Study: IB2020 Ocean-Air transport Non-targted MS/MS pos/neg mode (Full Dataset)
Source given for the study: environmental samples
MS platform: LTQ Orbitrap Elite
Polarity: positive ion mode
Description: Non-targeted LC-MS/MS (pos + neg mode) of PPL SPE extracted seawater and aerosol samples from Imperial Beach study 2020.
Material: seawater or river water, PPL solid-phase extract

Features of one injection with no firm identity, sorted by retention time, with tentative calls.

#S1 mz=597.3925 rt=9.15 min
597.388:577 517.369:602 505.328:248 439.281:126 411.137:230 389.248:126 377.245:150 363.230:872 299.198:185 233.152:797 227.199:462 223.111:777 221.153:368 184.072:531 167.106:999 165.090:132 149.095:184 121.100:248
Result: Low-mass fragments fit 167.106 C10H15O2+, 165.090 C10H13O2+, 149.095 C10H13O+, 121.100 C9H13+.

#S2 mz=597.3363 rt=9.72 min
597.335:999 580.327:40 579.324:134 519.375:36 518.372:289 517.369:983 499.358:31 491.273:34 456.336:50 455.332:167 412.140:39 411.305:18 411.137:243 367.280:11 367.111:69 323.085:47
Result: Neutral losses: H2O to 579.324, HPO3 to 517.369.

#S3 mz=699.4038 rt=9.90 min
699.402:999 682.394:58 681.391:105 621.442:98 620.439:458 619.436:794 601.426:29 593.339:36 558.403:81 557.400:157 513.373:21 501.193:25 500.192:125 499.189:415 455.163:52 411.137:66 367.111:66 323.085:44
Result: Tentatively CCCCCCCCCCCCCOCCOCCOCCOCCOCCOCCOCCOCCOCCOP(=O)(O)O or a related isomer (C31H65O13P, [M+Na]+).
Peak assignments: 411.137 C14H29NaO10P+; 455.163 C16H33NaO11P+; 499.189 C18H37NaO12P+; 557.400 C29H58NaO8+; 593.339 C27H55NaO10P+; 619.436 C31H64NaO10+ (HPO3 lost); 681.391 C31H63NaO12P+ (H2O lost); 699.402 C31H65NaO13P+ precursor
Chance of each structure for C31H65O13P [M+Na]+: CCCCCCCCCCCCCOCCOCCOCCOCCOCCOCCOCCOCCOCCOP(=O)(O)O 0.55; not listed 0.45

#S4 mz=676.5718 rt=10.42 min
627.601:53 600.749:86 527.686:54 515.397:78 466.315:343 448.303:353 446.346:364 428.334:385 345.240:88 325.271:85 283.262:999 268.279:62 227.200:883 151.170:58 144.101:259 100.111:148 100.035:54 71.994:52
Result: Candidate ion formulas, none certain: C38H78NO8+, score 0.63. Assuming C38H78NO8+: main product ions: 446.346 C24H48NO6+, 345.240 C22H33O3+, 325.271 C20H37O3+, 283.262 C18H35O2+, 227.200 C14H27O2+, 144.101 C7H14NO2+, 100.111 C6H14N+.

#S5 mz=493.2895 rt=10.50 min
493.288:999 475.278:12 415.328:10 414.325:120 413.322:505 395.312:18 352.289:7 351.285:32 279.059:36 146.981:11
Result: Tentatively CCCCCCCCCCCCCCOCCOCCOCCOCCOP(=O)(O)O or a related isomer (C22H47O8P, [M+Na]+).
Peak assignments: 279.059 C8H17NaO7P+; 351.285 C20H40NaO3+; 413.322 C22H46NaO5+ (HPO3 lost); 493.288 C22H47NaO8P+ precursor
Chance of each structure for C22H47O8P [M+Na]+: CCCCCCCCCCCCCCOCCOCCOCCOCCOP(=O)(O)O 0.57; not listed 0.43

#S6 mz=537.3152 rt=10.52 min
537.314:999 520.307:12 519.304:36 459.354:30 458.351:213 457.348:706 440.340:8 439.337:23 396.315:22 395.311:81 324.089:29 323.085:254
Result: C24H51NaO9P+; most likely C24H51O9P as [M+Na]+. No structure assigned.
Peak assignments: 323.085 C10H21NaO8P+; 395.311 C22H44NaO4+; 457.348 C24H50NaO6+ (HPO3 lost); 519.304 C24H49NaO8P+ (H2O lost); 537.314 C24H51NaO9P+ precursor
Chance of each structure for C24H51O9P [M+Na]+: CCCCCCCCCCCCCCOCCOCCOCCOCCOCCOP(=O)(O)O (in silico) 0.19; not listed 0.81

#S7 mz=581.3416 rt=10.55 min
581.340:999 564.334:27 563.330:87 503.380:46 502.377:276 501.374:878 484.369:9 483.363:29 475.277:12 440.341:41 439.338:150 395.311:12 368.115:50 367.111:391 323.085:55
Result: Tentatively CCCCCCCCCCCCCCOCCOCCOCCOCCOCCOCCOP(=O)(O)O or a related isomer (C26H55O10P, [M+Na]+).
Peak assignments: 323.085 C10H21NaO8P+; 367.111 C12H25NaO9P+; 439.338 C24H48NaO5+; 501.374 C26H54NaO7+ (HPO3 lost); 563.330 C26H53NaO9P+ (H2O lost); 581.340 C26H55NaO10P+ precursor
Chance of each structure for C26H55O10P [M+Na]+: CCCCCCCCCCCCCCOCCOCCOCCOCCOCCOCCOP(=O)(O)O 0.53; not listed 0.47

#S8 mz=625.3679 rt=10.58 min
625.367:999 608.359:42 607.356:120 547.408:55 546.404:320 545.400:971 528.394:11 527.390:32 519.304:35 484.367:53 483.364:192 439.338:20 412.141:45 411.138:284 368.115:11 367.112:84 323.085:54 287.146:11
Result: C28H59NaO11P+; most likely C28H59O11P as [M+Na]+. No structure assigned. Another ion of the same compound would help confirm this.
Peak assignments: 323.085 C10H21NaO8P+; 367.112 C12H25NaO9P+; 411.138 C14H29NaO10P+; 483.364 C26H52NaO6+; 545.400 C28H58NaO8+ (HPO3 lost); 607.356 C28H57NaO10P+ (H2O lost); 625.367 C28H59NaO11P+ precursor

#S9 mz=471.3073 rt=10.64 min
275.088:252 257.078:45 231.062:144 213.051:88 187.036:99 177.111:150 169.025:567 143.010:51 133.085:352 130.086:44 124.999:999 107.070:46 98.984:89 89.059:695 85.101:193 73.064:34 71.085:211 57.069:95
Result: Likely CCCCCCCCCCCCCCOCCOCCOCCOCCOP(=O)(O)O or a close isomer (C22H47O8P, [M+H]+).
Peak assignments: 57.069 C4H9+; 71.085 C5H11+; 85.101 C6H13+; 89.059 C4H9O2+; 98.984 H4O4P+; 107.070 C4H11O3+; 124.999 C2H6O4P+; 133.085 C6H13O3+; 143.010 C2H8O5P+; 169.025 C4H10O5P+; 177.111 C8H17O4+; 187.036 C4H12O6P+; 213.051 C6H14O6P+; 231.062 C6H16O7P+; 257.078 C8H18O7P+; 275.088 C8H20O8P+
Chance of each structure for C22H47O8P [M+H]+: CCCCCCCCCCCCCCOCCOCCOCCOCCOP(=O)(O)O 0.72; not listed 0.28

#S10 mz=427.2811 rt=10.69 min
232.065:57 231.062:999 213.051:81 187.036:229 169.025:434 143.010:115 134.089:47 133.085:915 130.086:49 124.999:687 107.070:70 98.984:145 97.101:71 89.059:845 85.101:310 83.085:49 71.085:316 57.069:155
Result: Tentatively 2-[2-(2-tetradecoxyethoxy)ethoxy]ethyl dihydrogen phosphate, CCCCCCCCCCCCCCOCCOCCOCCOP(=O)(O)O or a related isomer (C20H43O7P, [M+H]+).
Peak assignments: 57.069 C4H9+; 71.085 C5H11+; 83.085 C6H11+; 85.101 C6H13+; 89.059 C4H9O2+; 97.101 C7H13+; 98.984 H4O4P+; 107.070 C4H11O3+; 124.999 C2H6O4P+; 133.085 C6H13O3+; 143.010 C2H8O5P+; 169.025 C4H10O5P+; 187.036 C4H12O6P+; 213.051 C6H14O6P+; 231.062 C6H16O7P+
Chance of each structure for C20H43O7P [M+H]+: 2-[2-(2-tetradecoxyethoxy)ethoxy]ethyl dihydrogen phosphate, CCCCCCCCCCCCCCOCCOCCOCCOP(=O)(O)O 0.64; not listed 0.36

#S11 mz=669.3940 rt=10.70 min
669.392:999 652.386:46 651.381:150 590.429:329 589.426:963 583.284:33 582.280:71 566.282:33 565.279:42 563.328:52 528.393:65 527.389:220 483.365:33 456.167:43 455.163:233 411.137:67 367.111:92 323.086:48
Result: Neutral losses: H2O to 651.381, HPO3 to 589.426.

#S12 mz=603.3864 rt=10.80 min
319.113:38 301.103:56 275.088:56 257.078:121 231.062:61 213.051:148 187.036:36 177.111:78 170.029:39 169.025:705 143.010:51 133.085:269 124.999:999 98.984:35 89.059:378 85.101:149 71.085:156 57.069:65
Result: C28H60O11P+; most likely C28H59O11P as [M+H]+. No structure assigned.
Peak assignments: 57.069 C4H9+; 71.085 C5H11+; 85.101 C6H13+; 89.059 C4H9O2+; 124.999 C2H6O4P+; 133.085 C6H13O3+; 143.010 C2H8O5P+; 169.025 C4H10O5P+; 177.111 C8H17O4+; 213.051 C6H14O6P+; 231.062 C6H16O7P+; 257.078 C8H18O7P+; 275.088 C8H20O8P+; 301.103 C10H22O8P+
Chance of each structure for C28H59O11P [M+H]+: CCCCCCCCCCCCCCOCCOCCOCCOCCOCCOCCOCCOP(=O)(O)O (in silico) 0.13; not listed 0.87

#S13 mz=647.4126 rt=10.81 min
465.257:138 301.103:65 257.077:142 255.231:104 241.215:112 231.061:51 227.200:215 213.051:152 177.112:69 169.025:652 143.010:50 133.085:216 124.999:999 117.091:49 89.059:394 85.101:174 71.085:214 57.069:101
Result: Candidate ion formulas, none certain: C35H60NaO9+, score 0.26. Low-mass fragments fit 133.085 C6H13O3+, 89.059 C4H9O2+, 85.101 C6H13+, 71.085 C5H11+, 57.069 C4H9+.

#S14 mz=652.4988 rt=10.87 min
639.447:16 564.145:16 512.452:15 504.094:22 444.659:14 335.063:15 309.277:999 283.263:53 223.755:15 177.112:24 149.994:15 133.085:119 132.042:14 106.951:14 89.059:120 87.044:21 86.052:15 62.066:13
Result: Tentatively CCCCCCCCC=CCCCCCCCC(=O)OCCOCCOCCOCCOCCOCCOCCOCCO or a related isomer (C34H66O10, [M+NH4]+). Class: Fatty Acyls.
Peak assignments: 309.277 C20H37O2+
Chance of each structure for C34H66O10 [M+NH4]+: CCCCCCCCC=CCCCCCCCC(=O)OCCOCCOCCOCCOCCOCCOCCOCCO 0.56; not listed 0.44

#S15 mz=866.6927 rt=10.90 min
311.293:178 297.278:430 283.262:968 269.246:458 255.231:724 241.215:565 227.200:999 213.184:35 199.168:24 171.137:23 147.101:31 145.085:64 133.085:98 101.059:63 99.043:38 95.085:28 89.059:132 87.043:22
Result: Low-mass fragments fit 145.085 C7H13O3+, 133.085 C6H13O3+, 101.059 C5H9O2+, 89.059 C4H9O2+.

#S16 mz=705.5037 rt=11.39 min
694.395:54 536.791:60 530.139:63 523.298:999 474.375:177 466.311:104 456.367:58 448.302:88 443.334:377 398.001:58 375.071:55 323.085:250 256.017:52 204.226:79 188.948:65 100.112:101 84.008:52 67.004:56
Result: Low-mass fragments fit 100.112 C6H14N+, 84.008 C3H2NO2+.

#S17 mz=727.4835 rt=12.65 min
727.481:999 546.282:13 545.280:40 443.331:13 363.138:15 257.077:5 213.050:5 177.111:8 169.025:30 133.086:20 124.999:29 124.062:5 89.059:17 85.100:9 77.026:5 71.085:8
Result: Best ion formula, uncertain: C45H69NaO4P+. Another ion of the same compound would help confirm this.

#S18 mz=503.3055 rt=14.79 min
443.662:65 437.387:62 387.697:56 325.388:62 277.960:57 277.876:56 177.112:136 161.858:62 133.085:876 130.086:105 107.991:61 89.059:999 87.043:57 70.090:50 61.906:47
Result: Best ion formula, uncertain: C22H47O12+. The call may need more than this one scan.
Peak assignments: 87.043 C4H7O2+; 89.059 C4H9O2+; 133.085 C6H13O3+
Chance of each structure for C22H46O12 [M+H]+: undecaethylene glycol, OCCOCCOCCOCCOCCOCCOCCOCCOCCOCCOCCO 0.50; not listed 0.50
